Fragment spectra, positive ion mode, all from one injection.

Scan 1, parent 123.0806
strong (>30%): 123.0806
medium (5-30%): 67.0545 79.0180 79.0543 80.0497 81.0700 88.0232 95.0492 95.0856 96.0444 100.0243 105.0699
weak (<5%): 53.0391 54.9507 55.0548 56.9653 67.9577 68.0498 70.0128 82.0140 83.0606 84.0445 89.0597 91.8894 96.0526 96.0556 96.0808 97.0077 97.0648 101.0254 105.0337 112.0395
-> Ion C8H11O+, likely [M+H]+ of C8H10O; structure open. Eluted at 1.9 min.

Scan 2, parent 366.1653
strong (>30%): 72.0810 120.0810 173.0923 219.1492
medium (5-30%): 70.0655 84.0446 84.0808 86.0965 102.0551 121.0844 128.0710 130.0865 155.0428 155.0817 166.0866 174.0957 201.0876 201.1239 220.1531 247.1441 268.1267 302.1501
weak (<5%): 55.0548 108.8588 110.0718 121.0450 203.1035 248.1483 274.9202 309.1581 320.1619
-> Tentatively Glu-Ala-Phe, CC(NC(=O)C(N)CCC(=O)O)C(=O)NC(Cc1ccccc1)C(=O)O or a related isomer (C17H23N3O6, [M+H]+). Eluted at 1.9 min.
Candidates for C17H23N3O6 [M+H]+, with the chance of each: 0.42 Glu-Ala-Phe, CC(NC(=O)C(N)CCC(=O)O)C(=O)NC(Cc1ccccc1)C(=O)O | 0.58 not listed
Fragment ions: 70.0655: C4H8N+ | 72.0810: C4H10N+ | 84.0446: C4H6NO+ | 84.0808: C5H10N+ | 86.0965: C5H12N+ | 102.0551: C4H8NO2+ | 110.0718: C5H8N3+ | 120.0810: C8H10N+ | 128.0710: C6H10NO2+ | 130.0865: C6H12NO2+ | 155.0817: C7H11N2O2+ | 166.0866: C9H12NO2+ | 173.0923: C7H13N2O3+ | 201.0876: C8H13N2O4+ | 201.1239: C9H17N2O3+ | 219.1492: C13H19N2O+ | 247.1441: C14H19N2O2+ | 302.1501: C16H20N3O3+ loss of CH2O2 + H2O

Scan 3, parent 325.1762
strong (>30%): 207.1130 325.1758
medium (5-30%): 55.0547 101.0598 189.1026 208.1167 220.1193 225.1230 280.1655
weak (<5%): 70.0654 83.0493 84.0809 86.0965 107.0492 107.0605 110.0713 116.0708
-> Ion formula probably C16H25N2O5+. This scan alone may not settle the call. Eluted at 2.0 min.
Fragment ions: 55.0547: C4H7+ | 70.0654: C4H8N+ | 83.0493: C5H7O+ | 84.0809: C5H10N+ | 101.0598: C5H9O2+ | 107.0492: C7H7O+ | 107.0605: C6H7N2+ | 189.1026: C11H13N2O+ | 207.1130: C11H15N2O2+ | 225.1230: C11H17N2O3+ | 325.1758: C16H25N2O5+ precursor

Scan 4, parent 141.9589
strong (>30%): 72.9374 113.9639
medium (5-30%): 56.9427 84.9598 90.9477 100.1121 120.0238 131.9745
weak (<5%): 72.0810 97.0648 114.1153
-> Reads as inorganic or metal-containing ion. Eluted at 1.9 min.

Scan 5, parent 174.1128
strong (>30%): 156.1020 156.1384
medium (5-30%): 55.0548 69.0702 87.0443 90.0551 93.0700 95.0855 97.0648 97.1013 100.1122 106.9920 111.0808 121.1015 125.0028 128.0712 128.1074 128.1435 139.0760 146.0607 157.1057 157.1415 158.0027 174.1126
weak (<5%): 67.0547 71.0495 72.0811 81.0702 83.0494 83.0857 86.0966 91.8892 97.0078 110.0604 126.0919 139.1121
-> Ion C8H16NO3+, likely [M+H]+ of C8H15NO3; structure open. Eluted at 2.0 min.

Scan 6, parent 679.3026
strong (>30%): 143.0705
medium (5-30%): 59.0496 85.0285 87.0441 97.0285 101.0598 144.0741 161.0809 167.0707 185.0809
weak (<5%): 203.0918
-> Fragments with one fitting formula: 167.0707 C9H11O3+, 143.0705 C7H11O3+, 101.0598 C5H9O2+, 97.0285 C5H5O2+, 87.0441 C4H7O2+, 85.0285 C4H5O2+, 59.0496 C3H7O+. Eluted at 2.0 min.

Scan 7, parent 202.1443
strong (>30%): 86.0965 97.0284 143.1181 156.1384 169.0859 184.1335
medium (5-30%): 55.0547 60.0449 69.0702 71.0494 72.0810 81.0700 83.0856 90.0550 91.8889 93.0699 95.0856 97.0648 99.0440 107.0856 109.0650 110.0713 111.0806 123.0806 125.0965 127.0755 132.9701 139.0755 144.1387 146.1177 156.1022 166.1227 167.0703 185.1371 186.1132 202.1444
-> Ion C10H20NO3+, likely [M+H]+ of C10H19NO3; structure open. Eluted at 2.0 min.
Fragment ions: 55.0547: C4H7+ | 60.0449: C2H6NO+ | 69.0702: C5H9+ | 71.0494: C4H7O+ | 72.0810: C4H10N+ | 81.0700: C6H9+ | 83.0856: C6H11+ | 86.0965: C5H12N+ | 90.0550: C3H8NO2+ | 93.0699: C7H9+ | 95.0856: C7H11+ | 97.0284: C5H5O2+ | 97.0648: C6H9O+ | 99.0440: C5H7O2+ | 107.0856: C8H11+ loss of C2H9NO3 | 109.0650: C7H9O+ loss of C3H11NO2 | 111.0806: C7H11O+ loss of C3H9NO2 | 123.0806: C8H11O+ loss of C2H9NO2 | 125.0965: C8H13O+ loss of C2H7NO2 | 127.0755: C7H11O2+ loss of C3H9NO | 139.0755: C8H11O2+ loss of C2H9NO | 144.1387: C8H18NO+ loss of C2H2O2 | 146.1177: C7H16NO2+ loss of C3H4O | 156.1022: C8H14NO2+ loss of C2H6O | 156.1384: C9H18NO+ loss of CH2O2 | 166.1227: C10H16NO+ loss of 2 H2O | 184.1335: C10H18NO2+ loss of H2O | 186.1132: C9H16NO3+ loss of CH4 | 202.1444: C10H20NO3+ precursor

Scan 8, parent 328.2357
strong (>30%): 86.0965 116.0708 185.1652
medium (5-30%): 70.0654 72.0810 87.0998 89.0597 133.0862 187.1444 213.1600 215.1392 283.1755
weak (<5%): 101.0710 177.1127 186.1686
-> Fragments with one fitting formula: 116.0708 C5H10NO2+, 89.0597 C4H9O2+, 86.0965 C5H12N+, 72.0810 C4H10N+, 70.0654 C4H8N+. Possible markers: 89.0597 (polyethylene glycol unit), 86.0965 (leucine or isoleucine immonium), 70.0654 (proline immonium). Eluted at 1.9 min.

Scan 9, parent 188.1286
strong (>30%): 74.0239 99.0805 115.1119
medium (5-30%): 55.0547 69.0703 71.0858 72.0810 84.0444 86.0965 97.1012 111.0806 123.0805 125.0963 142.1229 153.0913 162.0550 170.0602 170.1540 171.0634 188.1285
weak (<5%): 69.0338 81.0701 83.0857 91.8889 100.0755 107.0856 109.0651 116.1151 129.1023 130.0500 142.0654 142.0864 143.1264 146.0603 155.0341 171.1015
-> Tentatively 2-amino-4-oxononanoic acid, CCCCCC(=O)CC(N)C(=O)O or a related isomer (C9H17NO3, [M+H]+). Class: Carboxylic acids and derivatives. Eluted at 1.9 min.
Candidates for C9H17NO3 [M+H]+, with the chance of each: 0.41 2-amino-4-oxononanoic acid, CCCCCC(=O)CC(N)C(=O)O | 0.59 not listed
Fragment ions: 55.0547: C4H7+ | 69.0703: C5H9+ | 71.0858: C5H11+ | 72.0810: C4H10N+ | 74.0239: C2H4NO2+ | 81.0701: C6H9+ | 84.0444: C4H6NO+ | 86.0965: C5H12N+ | 97.1012: C7H13+ loss of C2H5NO3 | 99.0805: C6H11O+ loss of C3H7NO2 | 107.0856: C8H11+ loss of CH7NO3 | 111.0806: C7H11O+ loss of C2H7NO2 | 115.1119: C7H15O+ loss of C2H3NO2 | 123.0805: C8H11O+ loss of CH7NO2 | 125.0963: C8H13O+ loss of CH5NO2 | 142.0864: C7H12NO2+ loss of C2H6O | 142.1229: C8H16NO+ loss of CH2O2 | 153.0913: C9H13O2+ loss of H2O + NH3 | 188.1285: C9H18NO3+ precursor

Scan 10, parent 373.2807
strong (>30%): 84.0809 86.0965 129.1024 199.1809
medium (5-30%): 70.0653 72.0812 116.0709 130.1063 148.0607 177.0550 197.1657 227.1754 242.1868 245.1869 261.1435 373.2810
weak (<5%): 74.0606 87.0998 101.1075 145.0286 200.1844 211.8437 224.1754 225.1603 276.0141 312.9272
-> Ion C18H37N4O4+, likely [M+H]+ of C18H36N4O4; structure open. Class: Polypeptides. Eluted at 2.0 min.
Candidates for C18H36N4O4 [M+H]+, with the chance of each: 0.08 Lys-Leu-Leu, CC(C)CC(NC(=O)C(CC(C)C)NC(=O)C(N)CCCCN)C(=O)O | 0.04 Lys-Leu-Ile, CCC(C)C(NC(=O)C(CC(C)C)NC(=O)C(N)CCCCN)C(=O)O | 0.04 Lys-Ile-Leu, CCC(C)C(NC(=O)C(N)CCCCN)C(=O)NC(CC(C)C)C(=O)O | 0.04 Lys-Ile-Ile, CCC(C)C(NC(=O)C(NC(=O)C(N)CCCCN)C(C)CC)C(=O)O | 0.80 not listed
Fragment ions: 70.0653: C4H8N+ | 72.0812: C4H10N+ | 84.0809: C5H10N+ | 86.0965: C5H12N+ | 101.1075: C5H13N2+ | 116.0709: C5H10NO2+ | 129.1024: C6H13N2O+ | 148.0607: C5H10NO4+ | 177.0550: C10H9O3+ | 197.1657: C11H21N2O+ | 199.1809: C11H23N2O+ | 227.1754: C12H23N2O2+ | 242.1868: C12H24N3O2+ | 245.1869: C12H25N2O3+ | 373.2810: C18H37N4O4+ precursor

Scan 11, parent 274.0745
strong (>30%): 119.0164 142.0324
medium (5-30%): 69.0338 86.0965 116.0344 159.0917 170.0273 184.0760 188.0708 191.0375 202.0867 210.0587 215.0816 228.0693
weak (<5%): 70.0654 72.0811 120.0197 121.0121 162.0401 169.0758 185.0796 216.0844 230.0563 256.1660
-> Ion formula probably C11H16NO5S+. This scan alone may not settle the call. Eluted at 2.0 min.
Fragment ions: 69.0338: C4H5O+ | 70.0654: C4H8N+ | 86.0965: C5H12N+ | 116.0344: C4H6NO3+ | 119.0164: C4H7O2S+ | 142.0324: C6H8NOS+ | 170.0273: C7H8NO2S+ | 188.0708: C11H10NO2+ loss of H6O3S | 191.0375: C7H11O4S+ loss of C4H5NO | 210.0587: C10H12NO2S+ loss of CH2O2 + H2O | 228.0693: C10H14NO3S+ loss of CH2O2

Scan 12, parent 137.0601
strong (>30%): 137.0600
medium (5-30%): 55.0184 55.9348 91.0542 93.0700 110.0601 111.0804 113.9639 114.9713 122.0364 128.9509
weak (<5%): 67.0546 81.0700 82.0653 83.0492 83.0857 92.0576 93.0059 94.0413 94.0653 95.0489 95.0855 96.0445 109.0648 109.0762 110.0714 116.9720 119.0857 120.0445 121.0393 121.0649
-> The ion is C8H9O2+. Eluted at 2.0 min.

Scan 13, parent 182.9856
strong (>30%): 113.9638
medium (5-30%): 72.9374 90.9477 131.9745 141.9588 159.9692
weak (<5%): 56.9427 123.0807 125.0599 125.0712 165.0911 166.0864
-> Reads as inorganic or metal-containing ion. Eluted at 2.0 min.

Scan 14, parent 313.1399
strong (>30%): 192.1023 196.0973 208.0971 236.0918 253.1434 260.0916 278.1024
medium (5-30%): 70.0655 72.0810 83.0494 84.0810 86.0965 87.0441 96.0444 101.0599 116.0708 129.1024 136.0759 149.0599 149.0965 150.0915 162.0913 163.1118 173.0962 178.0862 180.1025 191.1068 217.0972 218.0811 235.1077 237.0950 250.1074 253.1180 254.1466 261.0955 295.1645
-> Ion formula probably C14H21N2O6+. Eluted at 1.9 min.
Fragment ions: 70.0655: C4H8N+ | 72.0810: C4H10N+ | 83.0494: C5H7O+ | 84.0810: C5H10N+ | 86.0965: C5H12N+ | 87.0441: C4H7O2+ | 96.0444: C5H6NO+ | 101.0599: C5H9O2+ | 116.0708: C5H10NO2+ | 129.1024: C6H13N2O+ | 136.0759: C8H10NO+ | 149.0599: C9H9O2+ | 149.0965: C10H13O+ | 150.0915: C9H12NO+ | 162.0913: C10H12NO+ | 163.1118: C11H15O+ | 173.0962: C12H13O+ | 178.0862: C10H12NO2+ | 180.1025: C10H14NO2+ | 191.1068: C12H15O2+ | 192.1023: C11H14NO2+ | 196.0973: C10H14NO3+ | 208.0971: C11H14NO3+ | 217.0972: C12H13N2O2+ loss of C2H8O4 | 218.0811: C12H12NO3+ loss of C2H9NO3 | 235.1077: C12H15N2O3+ loss of C2H6O3 | 236.0918: C12H14NO4+ loss of C2H7NO2 | 250.1074: C13H16NO4+ loss of CH5NO2 | 253.1180: C12H17N2O4+ loss of C2H4O2 | 260.0916: C14H14NO4+ loss of 2 H2O + NH3 | 278.1024: C14H16NO5+ loss of H2O + NH3

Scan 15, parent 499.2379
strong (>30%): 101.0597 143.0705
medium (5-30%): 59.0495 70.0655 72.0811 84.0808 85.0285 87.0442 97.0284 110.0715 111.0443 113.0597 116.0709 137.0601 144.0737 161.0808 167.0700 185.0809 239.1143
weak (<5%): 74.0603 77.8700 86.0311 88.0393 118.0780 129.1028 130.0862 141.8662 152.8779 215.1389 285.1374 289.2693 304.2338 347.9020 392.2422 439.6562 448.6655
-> Ion formula probably C21H39O13+. Eluted at 2.0 min.
Fragment ions: 59.0495: C3H7O+ | 85.0285: C4H5O2+ | 87.0442: C4H7O2+ | 97.0284: C5H5O2+ | 101.0597: C5H9O2+ | 111.0443: C6H7O2+ | 113.0597: C6H9O2+ | 137.0601: C8H9O2+ | 143.0705: C7H11O3+ | 161.0808: C7H13O4+ | 167.0700: C9H11O3+ | 185.0809: C9H13O4+

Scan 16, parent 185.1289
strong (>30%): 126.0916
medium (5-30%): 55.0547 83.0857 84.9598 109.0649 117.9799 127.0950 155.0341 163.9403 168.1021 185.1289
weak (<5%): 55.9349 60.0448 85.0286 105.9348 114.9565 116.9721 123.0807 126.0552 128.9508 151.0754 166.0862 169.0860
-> Ion C9H17N2O2+, likely [M+H]+ of C9H16N2O2; structure open. Eluted at 1.9 min.
Fragment ions: 55.0547: C4H7+ | 83.0857: C6H11+ | 109.0649: C7H9O+ loss of C2H8N2O | 126.0916: C7H12NO+ loss of C2H5NO | 168.1021: C9H14NO2+ loss of NH3 | 185.1289: C9H17N2O2+ precursor

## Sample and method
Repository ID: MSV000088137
